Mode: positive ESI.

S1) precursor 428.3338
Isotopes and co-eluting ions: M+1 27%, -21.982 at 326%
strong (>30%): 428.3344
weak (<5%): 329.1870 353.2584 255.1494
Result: Tentative composition C22H47NNaO5+. This ion alone may not settle the call. Observed at 12.4 min. CE 30.

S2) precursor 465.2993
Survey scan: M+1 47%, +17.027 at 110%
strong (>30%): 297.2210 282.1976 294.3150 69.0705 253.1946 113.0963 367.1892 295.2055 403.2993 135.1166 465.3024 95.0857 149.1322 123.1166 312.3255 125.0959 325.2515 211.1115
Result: Tentative composition C30H41O4+. Observed at 12.1 min. CE 30.
Fragment ions: 69.0705: C5H9+; 95.0857: C7H11+; 113.0963: C7H13O+; 123.1166: C9H15+; 125.0959: C8H13O+; 135.1166: C10H15+; 149.1322: C11H17+; 211.1115: C15H15O+; 282.1976: C20H26O+•; 295.2055: C21H27O+ (C9H14O3 lost); 297.2210: C21H29O+ (C9H12O3 lost); 403.2993: C29H39O+ (CH2O3 lost); 465.3024: C30H41O4+ (precursor)

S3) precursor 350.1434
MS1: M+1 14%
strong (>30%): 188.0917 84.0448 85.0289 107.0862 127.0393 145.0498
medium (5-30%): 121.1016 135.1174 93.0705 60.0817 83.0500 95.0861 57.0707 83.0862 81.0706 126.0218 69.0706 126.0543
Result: Precursor loses C6H10O5 to 188.0917. Tentative formulas, best first: C14H24NO9+ 0.70. If C14H24NO9+: assigned ions: 188.0917 C8H14NO4+, 145.0498 C6H9O4+, 135.1174 C10H15+, 127.0393 C6H7O3+, 121.1016 C9H13+, 107.0862 C8H11+, 95.0861 C7H11+, 93.0705 C7H9+, 85.0289 C4H5O2+, 83.0862 C6H11+, 83.0500 C5H7O+, 81.0706 C6H9+, 69.0706 C5H9+, 57.0707 C4H9+. Observed at 12.7 min. CE 30.

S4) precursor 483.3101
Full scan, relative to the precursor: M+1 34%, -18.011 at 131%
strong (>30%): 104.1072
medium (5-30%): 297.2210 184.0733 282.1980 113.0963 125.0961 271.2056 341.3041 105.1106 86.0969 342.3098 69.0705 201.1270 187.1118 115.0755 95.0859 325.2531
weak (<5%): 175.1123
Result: Tentative composition C30H43O5+. This ion alone may not settle the call. Observed at 12.1 min. CE 30.

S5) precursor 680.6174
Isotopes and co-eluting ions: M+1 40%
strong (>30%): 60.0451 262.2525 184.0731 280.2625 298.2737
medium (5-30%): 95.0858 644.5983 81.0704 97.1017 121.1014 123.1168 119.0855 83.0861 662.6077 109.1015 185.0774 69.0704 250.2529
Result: Precursor loses 2 H2O to 644.5983. Small ions: 123.1168 C9H15+, 121.1014 C9H13+, 119.0855 C9H11+, 109.1015 C8H13+, 97.1017 C7H13+, 95.0858 C7H11+, 83.0861 C6H11+, 81.0704 C6H9+, 69.0704 C5H9+. Observed at 12.5 min. CE 30.

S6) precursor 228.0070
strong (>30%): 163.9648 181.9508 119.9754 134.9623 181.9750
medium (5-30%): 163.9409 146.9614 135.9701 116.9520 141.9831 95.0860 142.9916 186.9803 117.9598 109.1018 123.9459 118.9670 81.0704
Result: Likely inorganic or metal-containing ion. The spectrum may be mixed. Observed at 12.2 min. CE 30.

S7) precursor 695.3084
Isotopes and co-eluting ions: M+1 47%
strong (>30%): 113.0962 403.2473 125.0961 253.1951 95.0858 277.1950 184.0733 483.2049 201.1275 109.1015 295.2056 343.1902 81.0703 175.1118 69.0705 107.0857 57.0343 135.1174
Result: Small ions: 135.1174 C10H15+, 125.0961 C8H13O+, 113.0962 C7H13O+, 109.1015 C8H13+, 107.0857 C8H11+, 95.0858 C7H11+, 81.0703 C6H9+, 69.0705 C5H9+. Observed at 12.1 min. CE 30.

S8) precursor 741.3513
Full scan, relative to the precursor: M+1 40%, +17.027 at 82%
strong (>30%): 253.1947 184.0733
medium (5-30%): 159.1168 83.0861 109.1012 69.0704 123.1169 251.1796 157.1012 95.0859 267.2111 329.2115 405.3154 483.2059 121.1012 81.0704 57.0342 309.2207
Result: Small ions: 159.1168 C12H15+, 157.1012 C12H13+, 123.1169 C9H15+, 121.1012 C9H13+, 109.1012 C8H13+, 95.0859 C7H11+, 83.0861 C6H11+, 81.0704 C6H9+, 69.0704 C5H9+. Observed at 12.7 min. CE 30.

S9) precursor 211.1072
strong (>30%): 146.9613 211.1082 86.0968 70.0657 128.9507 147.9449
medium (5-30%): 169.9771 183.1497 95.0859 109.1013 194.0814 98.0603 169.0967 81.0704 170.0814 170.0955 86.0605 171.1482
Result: Likely formula C10H14N2O3 ([M+H]+, ion C10H15N2O3+). The spectrum may be mixed. Observed at 12.1 min. CE 30.
Fragment ions: 70.0657: C4H8N+ (C6H7NO3 lost); 81.0704: C6H9+ (C4H6N2O3 lost); 86.0605: C4H8NO+ (C6H7NO2 lost); 86.0968: C5H12N+ (C5H3NO3 lost); 95.0859: C7H11+ (C3H4N2O3 lost); 98.0603: C5H8NO+ (C5H7NO2 lost); 109.1013: C8H13+ (C2H2N2O3 lost); 169.0967: C8H13N2O2+ (C2H2O lost); 170.0814: C8H12NO3+ (C2H3N lost); 194.0814: C10H12NO3+ (NH3 lost); 211.1082: C10H15N2O3+ (precursor)

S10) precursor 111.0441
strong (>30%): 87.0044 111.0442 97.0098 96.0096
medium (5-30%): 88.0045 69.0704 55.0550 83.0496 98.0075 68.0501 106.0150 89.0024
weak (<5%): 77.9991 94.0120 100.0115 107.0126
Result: Tentative composition C6H7O2+. A better scan would help confirm this. Much of the strong signal is not assigned to this ion. The spectrum may be mixed. Observed at 12.5 min. CE 30.

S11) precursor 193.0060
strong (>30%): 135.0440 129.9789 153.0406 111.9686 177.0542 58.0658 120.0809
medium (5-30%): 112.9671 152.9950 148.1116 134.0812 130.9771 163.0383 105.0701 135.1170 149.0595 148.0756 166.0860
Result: No confident match or formula. The spectrum may be mixed. Observed at 12.2 min. CE 30.

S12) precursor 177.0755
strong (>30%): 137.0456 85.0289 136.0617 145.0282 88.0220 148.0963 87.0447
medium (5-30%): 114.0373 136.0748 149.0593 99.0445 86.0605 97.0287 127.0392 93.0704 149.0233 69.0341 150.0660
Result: Small ions: 150.0660 C7H8N3O+, 137.0456 C5H5N4O+, 136.0617 C5H6N5+, 99.0445 C5H7O2+, 93.0704 C7H9+, 87.0447 C4H7O2+, 86.0605 C4H8NO+, 85.0289 C4H5O2+, 69.0341 C4H5O+. Commonly read as 136.0617 (protonated adenine), though other structures fit. The spectrum may be mixed. Observed at 12.5 min. CE 30.

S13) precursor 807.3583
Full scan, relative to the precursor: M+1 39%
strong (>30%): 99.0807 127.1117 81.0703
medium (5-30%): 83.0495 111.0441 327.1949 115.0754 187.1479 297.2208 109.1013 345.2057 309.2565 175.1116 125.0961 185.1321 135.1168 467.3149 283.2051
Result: Small ions: 135.1168 C10H15+, 127.1117 C8H15O+, 125.0961 C8H13O+, 115.0754 C6H11O2+, 111.0441 C6H7O2+, 109.1013 C8H13+, 99.0807 C6H11O+, 83.0495 C5H7O+, 81.0703 C6H9+. Observed at 12.4 min. CE 30.

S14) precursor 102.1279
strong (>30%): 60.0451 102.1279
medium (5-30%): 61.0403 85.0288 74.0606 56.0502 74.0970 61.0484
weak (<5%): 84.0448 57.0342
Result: Ion formula C6H16N+; adduct and structure open. The spectrum may be mixed. Observed at 12.6 min. CE 30.

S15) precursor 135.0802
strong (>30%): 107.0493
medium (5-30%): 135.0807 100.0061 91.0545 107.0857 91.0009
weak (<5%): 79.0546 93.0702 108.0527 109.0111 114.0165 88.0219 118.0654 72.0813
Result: Likely formula C9H10O ([M+H]+, ion C9H11O+). A better scan would help confirm this. Observed at 12.6 min. CE 30.
Fragment ions: 79.0546: C6H7+ (C3H4O lost); 91.0545: C7H7+ (C2H4O lost); 93.0702: C7H9+ (C2H2O lost); 107.0493: C7H7O+ (C2H4 lost); 107.0857: C8H11+ (CO lost); 135.0807: C9H11O+ (precursor)
Possible structures for C9H10O [M+H]+ (probability): 2,4-Dimethylbenzaldehyde, Cc1ccc(C=O)c(C)c1: 20%; 3,4-Dimethylbenzaldehyde, Cc1ccc(C=O)cc1C: 8%; 3,5-Dimethylbenzaldehyde, Cc1cc(C)cc(C=O)c1: 4%; 2,3-Dimethylbenzaldehyde, Cc1cccc(C=O)c1C: 3%; other: 65%

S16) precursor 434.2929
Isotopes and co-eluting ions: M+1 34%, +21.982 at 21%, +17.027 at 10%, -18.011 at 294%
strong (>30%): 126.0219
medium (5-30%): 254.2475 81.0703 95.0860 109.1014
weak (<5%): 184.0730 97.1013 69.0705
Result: Tentatively the lipid FA 20:1;O amide of taurine (C22H43NO5S, [M+H]+). Observed at 12.1 min. CE 30.
Fragment ions: 81.0703: C6H9+; 95.0860: C7H11+; 109.1014: C8H13+; 126.0219: C2H8NO3S+; 254.2475: C16H32NO+ (C6H12O4S lost)

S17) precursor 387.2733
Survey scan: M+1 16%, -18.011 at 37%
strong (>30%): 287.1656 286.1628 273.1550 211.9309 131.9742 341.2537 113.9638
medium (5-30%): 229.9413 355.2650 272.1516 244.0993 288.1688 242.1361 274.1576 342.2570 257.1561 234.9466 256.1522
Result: Tentative composition C21H39O6+. A better scan would help confirm this. Much of the strong signal is not assigned to this ion. Observed at 12.1 min. CE 30.

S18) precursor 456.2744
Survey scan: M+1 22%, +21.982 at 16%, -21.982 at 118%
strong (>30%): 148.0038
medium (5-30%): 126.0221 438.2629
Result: Tentatively the lipid FA 20:1;O amide of taurine (C22H43NO5S, [M+Na]+). This ion alone may not settle the call. Observed at 12.2 min. CE 30.
Fragment ions: 126.0221: C2H8NO3S+

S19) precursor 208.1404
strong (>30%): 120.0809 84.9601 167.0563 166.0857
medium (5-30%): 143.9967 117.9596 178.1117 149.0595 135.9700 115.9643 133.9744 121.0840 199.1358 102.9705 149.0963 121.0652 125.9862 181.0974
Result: Not annotated. Observed at 12.1 min. CE 30.

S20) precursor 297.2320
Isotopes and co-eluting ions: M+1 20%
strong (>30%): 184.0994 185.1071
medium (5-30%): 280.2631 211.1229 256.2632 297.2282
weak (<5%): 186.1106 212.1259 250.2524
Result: [M+H]+ of C20H28N2; a weak lead is N-(1-Methylheptyl)-N'-phenyl-1,4-benzenediamine, CCCCCCC(C)Nc1ccc(Nc2ccccc2)cc1 or something close to it. Class: Organonitrogen compounds. Observed at 12.8 min. CE 30.
Fragment ions: 184.0994: C12H12N2+•; 185.1071: C12H13N2+ (C8H16 lost); 211.1229: C14H15N2+ (C6H14 lost)
Possible structures for C20H28N2 [M+H]+ (probability): N-(1-Methylheptyl)-N'-phenyl-1,4-benzenediamine, CCCCCCC(C)Nc1ccc(Nc2ccccc2)cc1: 36%; 1-N-(2-ethylhexyl)-4-N-phenylbenzene-1,4-diamine, CCCCC(CC)CNc1ccc(Nc2ccccc2)cc1: 9%; 1-N-octyl-4-N-phenylbenzene-1,4-diamine, CCCCCCCCNc1ccc(Nc2ccccc2)cc1: 4%; other: 51%

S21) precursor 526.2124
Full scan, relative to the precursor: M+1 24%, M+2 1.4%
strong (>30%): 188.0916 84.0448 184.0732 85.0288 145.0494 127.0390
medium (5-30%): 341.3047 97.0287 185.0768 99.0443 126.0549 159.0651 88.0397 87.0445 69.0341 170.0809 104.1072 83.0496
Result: Small ions: 127.0390 C6H7O3+, 126.0549 C6H8NO2+, 104.1072 C5H14NO+, 99.0443 C5H7O2+, 97.0287 C5H5O2+, 88.0397 C3H6NO2+, 87.0445 C4H7O2+, 85.0288 C4H5O2+, 84.0448 C4H6NO+, 83.0496 C5H7O+, 69.0341 C4H5O+. Commonly read as 84.0448 (glutamate or glutamine fragment), though other structures fit. Observed at 12.5 min. CE 30.

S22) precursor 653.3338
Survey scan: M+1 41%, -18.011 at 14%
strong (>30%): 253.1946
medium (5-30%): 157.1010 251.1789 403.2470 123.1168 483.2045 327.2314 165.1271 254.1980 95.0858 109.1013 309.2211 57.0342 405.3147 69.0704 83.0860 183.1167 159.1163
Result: Small ions: 157.1010 C12H13+, 123.1168 C9H15+, 109.1013 C8H13+, 95.0858 C7H11+, 83.0860 C6H11+, 69.0704 C5H9+. Observed at 12.7 min. CE 30.

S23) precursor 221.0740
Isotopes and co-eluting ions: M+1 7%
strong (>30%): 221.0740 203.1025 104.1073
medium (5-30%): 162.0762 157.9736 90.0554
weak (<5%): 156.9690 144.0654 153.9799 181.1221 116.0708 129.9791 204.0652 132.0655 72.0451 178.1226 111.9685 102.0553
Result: Small ions: 90.0554 C3H8NO2+. Observed at 12.0 min. CE 30.

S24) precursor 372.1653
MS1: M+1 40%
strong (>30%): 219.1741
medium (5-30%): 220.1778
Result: Tentative formulas, best first: C17H26NO8+ 0.44. Observed at 12.1 min. CE 30.

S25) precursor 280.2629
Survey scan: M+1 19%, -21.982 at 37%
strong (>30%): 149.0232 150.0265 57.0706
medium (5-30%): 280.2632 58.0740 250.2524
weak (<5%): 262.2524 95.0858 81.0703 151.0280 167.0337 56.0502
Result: Tentative composition C18H34NO+. Much of the strong signal is not assigned to this ion. Observed at 12.8 min. CE 30.

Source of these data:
Species: Mus musculus
Instrument: Thermo Q Exactive Orbitrap
Study design: Mice underwent unilateral renal ischemia-reperfusion (UIR) or sham surgery, then received FG4592 or vehicle daily for 18 days. Kidney metabolomes at day 21 were compared to study the AKI to CKD transition and the effect of FG4592.
Material: kidney
Method: positive mode
Time: day 21 after surgery
Strain: C57BL/6
Treatment: sham surgery
Dataset: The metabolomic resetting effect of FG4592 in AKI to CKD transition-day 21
